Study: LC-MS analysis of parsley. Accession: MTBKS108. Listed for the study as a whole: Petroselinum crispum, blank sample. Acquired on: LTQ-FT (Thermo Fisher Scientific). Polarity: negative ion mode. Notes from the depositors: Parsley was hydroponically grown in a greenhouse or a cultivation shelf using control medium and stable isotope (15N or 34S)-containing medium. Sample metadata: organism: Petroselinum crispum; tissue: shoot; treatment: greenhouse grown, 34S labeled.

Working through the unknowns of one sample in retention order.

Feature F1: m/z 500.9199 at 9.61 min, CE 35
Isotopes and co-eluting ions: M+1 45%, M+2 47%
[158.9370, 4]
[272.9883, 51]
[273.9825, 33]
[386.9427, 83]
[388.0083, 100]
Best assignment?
Reads as inorganic or metal-containing ion. A better scan would help confirm this.

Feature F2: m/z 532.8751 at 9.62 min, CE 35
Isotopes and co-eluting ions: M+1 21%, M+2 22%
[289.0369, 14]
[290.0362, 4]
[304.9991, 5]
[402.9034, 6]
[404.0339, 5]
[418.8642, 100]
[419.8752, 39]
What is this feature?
Reads as inorganic or metal-containing ion. A better scan would help confirm this.

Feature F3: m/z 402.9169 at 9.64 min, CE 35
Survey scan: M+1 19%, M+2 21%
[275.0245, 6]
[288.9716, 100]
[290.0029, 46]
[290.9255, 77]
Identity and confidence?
Reads as inorganic or metal-containing ion.

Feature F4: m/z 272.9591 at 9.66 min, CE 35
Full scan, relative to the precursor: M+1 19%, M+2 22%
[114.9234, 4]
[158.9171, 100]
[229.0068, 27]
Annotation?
Reads as inorganic or metal-containing ion. A better scan would help confirm this.

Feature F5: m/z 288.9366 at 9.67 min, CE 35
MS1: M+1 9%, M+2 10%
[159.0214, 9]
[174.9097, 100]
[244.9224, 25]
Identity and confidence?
Reads as inorganic or metal-containing ion.

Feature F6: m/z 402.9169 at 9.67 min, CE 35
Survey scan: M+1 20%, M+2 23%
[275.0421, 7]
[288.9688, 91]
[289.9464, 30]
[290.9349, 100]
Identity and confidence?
Reads as inorganic or metal-containing ion.

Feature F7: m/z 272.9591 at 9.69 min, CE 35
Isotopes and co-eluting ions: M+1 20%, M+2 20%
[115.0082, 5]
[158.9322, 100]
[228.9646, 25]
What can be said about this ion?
Reads as inorganic or metal-containing ion.

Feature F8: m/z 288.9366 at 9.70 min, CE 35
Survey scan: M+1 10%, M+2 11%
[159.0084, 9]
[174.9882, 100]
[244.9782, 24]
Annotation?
Reads as inorganic or metal-containing ion. A better scan would help confirm this.

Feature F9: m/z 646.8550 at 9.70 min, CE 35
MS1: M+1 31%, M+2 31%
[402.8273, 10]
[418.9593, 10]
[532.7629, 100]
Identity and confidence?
Reads as inorganic or metal-containing ion.

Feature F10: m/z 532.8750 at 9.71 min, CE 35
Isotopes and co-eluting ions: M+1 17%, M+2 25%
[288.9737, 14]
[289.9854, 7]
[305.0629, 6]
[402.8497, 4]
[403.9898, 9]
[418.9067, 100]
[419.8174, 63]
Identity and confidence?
Reads as inorganic or metal-containing ion.

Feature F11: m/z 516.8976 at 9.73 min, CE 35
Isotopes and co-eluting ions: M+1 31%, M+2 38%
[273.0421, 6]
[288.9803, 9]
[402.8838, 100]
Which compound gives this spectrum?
Reads as inorganic or metal-containing ion. A better scan would help confirm this.

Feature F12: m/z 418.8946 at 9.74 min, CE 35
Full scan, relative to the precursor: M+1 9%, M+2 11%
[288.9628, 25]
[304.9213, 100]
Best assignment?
Reads as inorganic or metal-containing ion. A better scan would help confirm this.

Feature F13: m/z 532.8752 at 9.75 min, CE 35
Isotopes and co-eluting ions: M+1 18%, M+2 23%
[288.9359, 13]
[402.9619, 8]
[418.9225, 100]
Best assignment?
Reads as inorganic or metal-containing ion.

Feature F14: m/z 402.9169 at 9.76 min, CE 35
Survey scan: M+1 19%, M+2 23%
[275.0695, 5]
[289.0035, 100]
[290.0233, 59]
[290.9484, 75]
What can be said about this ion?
Reads as inorganic or metal-containing ion. A better scan would help confirm this.

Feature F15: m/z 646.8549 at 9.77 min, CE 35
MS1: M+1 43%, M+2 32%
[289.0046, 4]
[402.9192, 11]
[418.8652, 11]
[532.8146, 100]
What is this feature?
Reads as inorganic or metal-containing ion.
